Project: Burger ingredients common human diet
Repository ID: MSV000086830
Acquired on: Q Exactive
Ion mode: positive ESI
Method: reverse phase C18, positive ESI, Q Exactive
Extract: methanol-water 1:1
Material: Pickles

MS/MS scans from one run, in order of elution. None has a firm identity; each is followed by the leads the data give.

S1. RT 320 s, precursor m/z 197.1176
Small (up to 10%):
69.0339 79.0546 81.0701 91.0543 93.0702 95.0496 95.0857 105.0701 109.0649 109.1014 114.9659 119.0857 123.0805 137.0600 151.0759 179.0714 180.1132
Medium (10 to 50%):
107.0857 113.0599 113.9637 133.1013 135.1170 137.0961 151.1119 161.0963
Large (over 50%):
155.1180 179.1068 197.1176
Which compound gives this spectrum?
Likely Loliolide, CC1(C)CC(O)CC2(C)OC(=O)C=C12 (C11H16O3, [M+H]+). Likely class: Benzofurans. Estimated probability 0.82.
Peak assignments: 69.0339 = C4H5O+; 79.0546 = C6H7+; 81.0701 = C6H9+; 91.0543 = C7H7+; 93.0702 = C7H9+; 95.0496 = C6H7O+; 95.0857 = C7H11+; 105.0701 = C8H9+; 107.0857 = C8H11+; 109.0649 = C7H9O+; 109.1014 = C8H13+; 113.0599 = C6H9O2+; 119.0857 = C9H11+; 123.0805 = C8H11O+; 137.0600 = C8H9O2+; 137.0961 = C9H13O+; 151.0759 = C9H11O2+; 151.1119 = C10H15O+; 161.0963 = C11H13O+; 179.1068 = C11H15O2+; 197.1176 = C11H17O3+ (precursor)
Structure candidates for C11H16O3 [M+H]+, most likely first: Loliolide, CC1(C)CC(O)CC2(C)OC(=O)C=C12 82%; other 18%

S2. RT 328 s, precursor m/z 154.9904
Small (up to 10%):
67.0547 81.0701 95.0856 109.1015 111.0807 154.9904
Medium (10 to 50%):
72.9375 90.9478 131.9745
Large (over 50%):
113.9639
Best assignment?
Reads as inorganic or metal-containing ion. Estimated probability 0.80.

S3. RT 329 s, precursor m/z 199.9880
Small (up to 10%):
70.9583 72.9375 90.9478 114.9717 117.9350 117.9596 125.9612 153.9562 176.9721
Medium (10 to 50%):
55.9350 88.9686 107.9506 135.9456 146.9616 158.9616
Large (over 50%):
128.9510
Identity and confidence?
Reads as inorganic or metal-containing ion. Estimated probability 0.80.

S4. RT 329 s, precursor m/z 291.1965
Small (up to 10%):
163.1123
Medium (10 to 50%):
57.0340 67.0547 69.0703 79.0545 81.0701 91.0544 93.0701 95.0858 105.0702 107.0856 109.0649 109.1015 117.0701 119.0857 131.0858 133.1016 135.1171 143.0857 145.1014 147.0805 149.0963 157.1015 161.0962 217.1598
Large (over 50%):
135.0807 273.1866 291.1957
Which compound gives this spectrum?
The ion is C18H27O3+. Estimated probability 1.00.
Peak assignments: 57.0340 = C3H5O+; 67.0547 = C5H7+; 69.0703 = C5H9+; 79.0545 = C6H7+; 81.0701 = C6H9+; 91.0544 = C7H7+; 93.0701 = C7H9+; 95.0858 = C7H11+; 105.0702 = C8H9+; 107.0856 = C8H11+; 109.0649 = C7H9O+; 109.1015 = C8H13+; 117.0701 = C9H9+; 119.0857 = C9H11+; 131.0858 = C10H11+; 135.0807 = C9H11O+; 143.0857 = C11H11+; 145.1014 = C11H13+; 147.0805 = C10H11O+; 149.0963 = C10H13O+; 157.1015 = C12H13+; 161.0962 = C11H13O+; 163.1123 = C11H15O+; 217.1598 = C15H21O+; 291.1957 = C18H27O3+ (precursor)

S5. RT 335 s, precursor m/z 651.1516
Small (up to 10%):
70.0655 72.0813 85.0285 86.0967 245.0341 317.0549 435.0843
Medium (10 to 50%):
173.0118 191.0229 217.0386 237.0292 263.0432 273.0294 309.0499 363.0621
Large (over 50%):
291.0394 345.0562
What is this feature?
Tentative composition C24H36KO18+. This ion alone may not settle the call.

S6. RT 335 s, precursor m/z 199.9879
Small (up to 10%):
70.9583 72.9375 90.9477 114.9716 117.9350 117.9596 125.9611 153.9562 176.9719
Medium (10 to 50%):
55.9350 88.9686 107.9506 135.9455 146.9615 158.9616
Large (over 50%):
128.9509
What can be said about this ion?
Reads as inorganic or metal-containing ion. Estimated probability 0.80.

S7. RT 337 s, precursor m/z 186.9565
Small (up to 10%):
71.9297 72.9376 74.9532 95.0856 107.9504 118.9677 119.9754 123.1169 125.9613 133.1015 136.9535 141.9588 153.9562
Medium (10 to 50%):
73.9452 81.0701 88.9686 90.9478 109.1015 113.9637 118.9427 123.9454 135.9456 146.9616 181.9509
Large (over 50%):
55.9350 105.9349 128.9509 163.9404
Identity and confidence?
Reads as inorganic or metal-containing ion. Estimated probability 0.80.

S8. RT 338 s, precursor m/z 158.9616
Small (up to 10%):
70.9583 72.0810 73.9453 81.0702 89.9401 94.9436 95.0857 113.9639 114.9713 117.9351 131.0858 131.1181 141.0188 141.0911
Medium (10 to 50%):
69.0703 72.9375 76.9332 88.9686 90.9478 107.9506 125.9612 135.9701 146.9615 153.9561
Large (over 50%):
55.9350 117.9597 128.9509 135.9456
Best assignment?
Reads as inorganic or metal-containing ion. Estimated probability 0.80.

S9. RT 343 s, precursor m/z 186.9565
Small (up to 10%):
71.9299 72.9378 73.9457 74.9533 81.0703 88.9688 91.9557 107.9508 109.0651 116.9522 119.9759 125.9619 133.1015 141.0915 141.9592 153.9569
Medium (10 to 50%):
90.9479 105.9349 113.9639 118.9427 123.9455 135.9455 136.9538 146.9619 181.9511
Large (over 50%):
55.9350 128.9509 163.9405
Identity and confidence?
Reads as inorganic or metal-containing ion. Estimated probability 0.80.

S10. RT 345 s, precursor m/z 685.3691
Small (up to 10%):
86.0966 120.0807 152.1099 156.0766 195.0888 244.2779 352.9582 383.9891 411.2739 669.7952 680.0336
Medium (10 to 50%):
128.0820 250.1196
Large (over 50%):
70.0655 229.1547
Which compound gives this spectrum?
Tentative composition C33H49N8O8+. Estimated probability 0.62.
Peak assignments: 70.0655 = C4H8N+; 86.0966 = C5H12N+; 120.0807 = C8H10N+; 128.0820 = C5H10N3O+; 156.0766 = C6H10N3O2+; 195.0888 = C8H11N4O2+; 229.1547 = C11H21N2O3+; 250.1196 = C12H16N3O3+; 411.2739 = C23H39O6+

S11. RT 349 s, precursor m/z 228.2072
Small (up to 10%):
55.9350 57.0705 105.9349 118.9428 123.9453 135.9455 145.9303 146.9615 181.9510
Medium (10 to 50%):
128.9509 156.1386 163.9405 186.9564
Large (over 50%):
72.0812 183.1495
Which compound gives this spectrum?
Tentative composition C12H26N3O+. A better scan would help confirm this. Estimated probability 0.90.
Peak assignments: 72.0812 = C4H10N+; 156.1386 = C9H18NO+; 183.1495 = C10H19N2O+

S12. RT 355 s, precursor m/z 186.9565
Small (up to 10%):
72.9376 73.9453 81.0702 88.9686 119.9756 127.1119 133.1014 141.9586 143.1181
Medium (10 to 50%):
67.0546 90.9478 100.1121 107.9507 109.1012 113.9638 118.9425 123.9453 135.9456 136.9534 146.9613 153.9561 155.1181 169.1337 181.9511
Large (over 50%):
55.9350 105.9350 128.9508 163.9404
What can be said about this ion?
Reads as inorganic or metal-containing ion. Estimated probability 0.80.

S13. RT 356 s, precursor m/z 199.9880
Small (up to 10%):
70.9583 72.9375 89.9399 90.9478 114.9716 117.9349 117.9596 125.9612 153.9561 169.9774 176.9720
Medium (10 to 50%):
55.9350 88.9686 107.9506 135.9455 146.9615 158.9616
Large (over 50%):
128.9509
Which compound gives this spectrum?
Reads as inorganic or metal-containing ion. Estimated probability 0.80.

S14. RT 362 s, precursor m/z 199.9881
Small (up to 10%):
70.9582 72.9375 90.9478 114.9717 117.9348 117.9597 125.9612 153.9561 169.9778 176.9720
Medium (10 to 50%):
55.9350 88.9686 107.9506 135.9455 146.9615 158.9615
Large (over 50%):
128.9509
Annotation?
Reads as inorganic or metal-containing ion. Estimated probability 0.80.

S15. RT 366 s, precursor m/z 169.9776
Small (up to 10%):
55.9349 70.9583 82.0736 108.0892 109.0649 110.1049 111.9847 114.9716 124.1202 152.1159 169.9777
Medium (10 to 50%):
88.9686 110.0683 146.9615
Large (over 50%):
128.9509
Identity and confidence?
Reads as inorganic or metal-containing ion. Estimated probability 0.80.

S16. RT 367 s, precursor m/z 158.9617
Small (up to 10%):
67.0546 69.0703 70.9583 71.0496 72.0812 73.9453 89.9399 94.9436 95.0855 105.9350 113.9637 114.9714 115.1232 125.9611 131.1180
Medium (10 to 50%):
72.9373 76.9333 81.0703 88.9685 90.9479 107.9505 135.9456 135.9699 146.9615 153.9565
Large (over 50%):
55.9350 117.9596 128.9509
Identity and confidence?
Reads as inorganic or metal-containing ion. Estimated probability 0.80.

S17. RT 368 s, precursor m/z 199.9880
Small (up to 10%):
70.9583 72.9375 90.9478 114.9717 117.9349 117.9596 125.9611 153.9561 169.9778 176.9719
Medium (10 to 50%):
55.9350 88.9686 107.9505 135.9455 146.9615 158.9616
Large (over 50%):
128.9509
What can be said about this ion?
Reads as inorganic or metal-containing ion. Estimated probability 0.80.

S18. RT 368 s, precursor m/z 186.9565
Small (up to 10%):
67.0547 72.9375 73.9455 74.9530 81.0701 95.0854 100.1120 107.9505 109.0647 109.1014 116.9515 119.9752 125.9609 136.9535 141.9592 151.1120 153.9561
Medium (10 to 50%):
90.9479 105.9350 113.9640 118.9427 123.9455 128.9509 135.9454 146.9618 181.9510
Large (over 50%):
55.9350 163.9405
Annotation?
Reads as inorganic or metal-containing ion. Estimated probability 0.80.

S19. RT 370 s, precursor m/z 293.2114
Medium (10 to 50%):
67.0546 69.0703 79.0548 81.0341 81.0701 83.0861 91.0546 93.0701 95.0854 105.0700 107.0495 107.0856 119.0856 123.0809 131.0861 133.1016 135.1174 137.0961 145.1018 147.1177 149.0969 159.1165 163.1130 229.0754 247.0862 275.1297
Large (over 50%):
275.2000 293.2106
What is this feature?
Likely formula C18H28O3 ([M+H]+, ion C18H29O3+). Likely class: Fatty Acyls. Estimated probability 0.78.
Peak assignments: 67.0546 = C5H7+; 69.0703 = C5H9+; 79.0548 = C6H7+; 81.0341 = C5H5O+; 81.0701 = C6H9+; 83.0861 = C6H11+; 91.0546 = C7H7+; 93.0701 = C7H9+; 95.0854 = C7H11+; 105.0700 = C8H9+; 107.0495 = C7H7O+; 107.0856 = C8H11+; 119.0856 = C9H11+; 123.0809 = C8H11O+; 131.0861 = C10H11+; 137.0961 = C9H13O+; 145.1018 = C11H13+; 147.1177 = C11H15+; 149.0969 = C10H13O+; 159.1165 = C12H15+; 275.2000 = C18H27O2+; 293.2106 = C18H29O3+ (precursor)
